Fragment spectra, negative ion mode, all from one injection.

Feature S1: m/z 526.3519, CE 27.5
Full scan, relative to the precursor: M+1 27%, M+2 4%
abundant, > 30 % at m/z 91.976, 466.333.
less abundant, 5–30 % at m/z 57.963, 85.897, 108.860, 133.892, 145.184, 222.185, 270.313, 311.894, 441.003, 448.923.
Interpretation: Ion C25H53NO8P-, likely [M+CH3COO]- of C23H50NO6P; structure open. This ion alone may not settle the call. Estimated probability 0.79. Eluted at 3.8 min.
Peaks: 222.185 C14H24NO-; 466.333 C23H49NO6P- (loss of C2H4O2)

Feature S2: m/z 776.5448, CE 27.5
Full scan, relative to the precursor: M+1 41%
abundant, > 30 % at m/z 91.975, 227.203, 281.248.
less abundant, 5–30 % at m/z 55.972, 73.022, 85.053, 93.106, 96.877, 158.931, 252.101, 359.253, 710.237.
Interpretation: Likely the lipid PC 32:1 (C40H78NO8P, [M+HCOO]-). Estimated probability 0.80. Eluted at 8.5 min.
Peaks: 227.203 C14H27O2-; 252.101 C9H19NO5P-; 281.248 C18H33O2-

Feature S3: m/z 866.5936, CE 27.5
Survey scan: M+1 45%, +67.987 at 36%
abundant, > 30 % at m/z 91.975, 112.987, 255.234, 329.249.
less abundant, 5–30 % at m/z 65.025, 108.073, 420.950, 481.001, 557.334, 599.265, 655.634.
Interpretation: Tentative composition C48H85NO10P-. Eluted at 9.7 min.
Peaks: 65.025 CH5O3-; 112.987 C4HO4-; 255.234 C16H31O2-; 329.249 C22H33O2-

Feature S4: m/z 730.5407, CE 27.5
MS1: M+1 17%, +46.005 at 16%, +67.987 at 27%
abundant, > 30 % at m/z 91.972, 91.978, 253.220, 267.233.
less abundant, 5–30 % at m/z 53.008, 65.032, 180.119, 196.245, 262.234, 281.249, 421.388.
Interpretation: Ion C40H77NO8P-, likely [M-H]- of C40H78NO8P; structure open. Some main peaks are unassigned, so the spectrum may be mixed. Eluted at 9.8 min.

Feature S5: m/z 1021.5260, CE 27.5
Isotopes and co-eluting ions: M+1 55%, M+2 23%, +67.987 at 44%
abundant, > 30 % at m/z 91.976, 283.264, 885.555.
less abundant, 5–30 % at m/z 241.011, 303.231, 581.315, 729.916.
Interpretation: Tentative composition C51H83NaO17P-. This ion alone may not settle the call. Estimated probability 0.69. Eluted at 9.8 min.
Peaks: 283.264 C18H35O2-; 303.231 C18H32NaO2-

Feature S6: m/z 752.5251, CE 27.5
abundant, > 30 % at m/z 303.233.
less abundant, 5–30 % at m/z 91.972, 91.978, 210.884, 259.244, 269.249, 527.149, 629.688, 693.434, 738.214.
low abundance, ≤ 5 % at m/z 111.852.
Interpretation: Ion C42H75NO8P-, likely [M-H]- of C42H76NO8P; structure open. A better scan would help confirm this. Estimated probability 0.93. The spectrum may be mixed. Eluted at 10.3 min.
Peaks: 259.244 C19H31-; 269.249 C17H33O2-; 303.233 C20H31O2-

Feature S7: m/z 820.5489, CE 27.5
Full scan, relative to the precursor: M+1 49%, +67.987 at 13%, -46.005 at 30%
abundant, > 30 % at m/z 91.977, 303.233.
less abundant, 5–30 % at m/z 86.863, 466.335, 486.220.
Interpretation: Tentative composition C46H79NO9P-. Estimated probability 0.64. Eluted at 12.9 min.
Peaks: 303.233 C20H31O2-

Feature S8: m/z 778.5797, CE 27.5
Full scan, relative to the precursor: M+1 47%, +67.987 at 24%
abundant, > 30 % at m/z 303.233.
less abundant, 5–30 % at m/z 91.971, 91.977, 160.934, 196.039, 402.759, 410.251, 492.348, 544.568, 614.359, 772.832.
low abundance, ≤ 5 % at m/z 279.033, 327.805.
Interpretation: Ion C45H81NO7P-, likely [M-H]- of C45H82NO7P; structure open. A better scan would help confirm this. Estimated probability 0.92. Eluted at 14.6 min.
Peaks: 196.039 C5H11NO5P-; 303.233 C20H31O2-; 492.348 C25H51NO6P-

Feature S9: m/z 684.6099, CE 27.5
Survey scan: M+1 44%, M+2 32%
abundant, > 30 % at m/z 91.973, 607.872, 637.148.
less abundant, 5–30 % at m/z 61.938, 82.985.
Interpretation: Reads as inorganic or metal-containing ion. Estimated probability 0.65. Eluted at 18.1 min.

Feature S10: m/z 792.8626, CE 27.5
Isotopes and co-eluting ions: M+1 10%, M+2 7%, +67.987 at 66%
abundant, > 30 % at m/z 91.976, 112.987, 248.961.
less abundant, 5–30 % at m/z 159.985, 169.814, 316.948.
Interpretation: Reads as salt cluster ion (C12H12O24Na11-). Estimated probability 0.64. Eluted at 25.4 min.

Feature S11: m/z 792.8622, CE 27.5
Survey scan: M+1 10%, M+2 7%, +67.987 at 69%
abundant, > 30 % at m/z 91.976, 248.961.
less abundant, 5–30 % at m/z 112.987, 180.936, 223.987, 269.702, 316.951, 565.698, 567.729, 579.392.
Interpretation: Reads as salt cluster ion (C12H12O24Na11-). Estimated probability 0.64. Eluted at 28.6 min.

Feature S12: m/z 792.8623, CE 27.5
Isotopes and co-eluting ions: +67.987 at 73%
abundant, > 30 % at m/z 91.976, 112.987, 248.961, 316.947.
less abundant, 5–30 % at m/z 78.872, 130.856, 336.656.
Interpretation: Reads as salt cluster ion (C12H12O24Na11-). Estimated probability 0.64. Eluted at 29.7 min.

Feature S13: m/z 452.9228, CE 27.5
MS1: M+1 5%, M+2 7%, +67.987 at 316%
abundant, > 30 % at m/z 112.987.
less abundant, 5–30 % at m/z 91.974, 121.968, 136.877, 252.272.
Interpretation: Reads as inorganic or metal-containing ion. Estimated probability 0.65. Eluted at 36.7 min.

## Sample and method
MS platform: Thermo Q Exactive Orbitrap
Run type: pooled QC
Run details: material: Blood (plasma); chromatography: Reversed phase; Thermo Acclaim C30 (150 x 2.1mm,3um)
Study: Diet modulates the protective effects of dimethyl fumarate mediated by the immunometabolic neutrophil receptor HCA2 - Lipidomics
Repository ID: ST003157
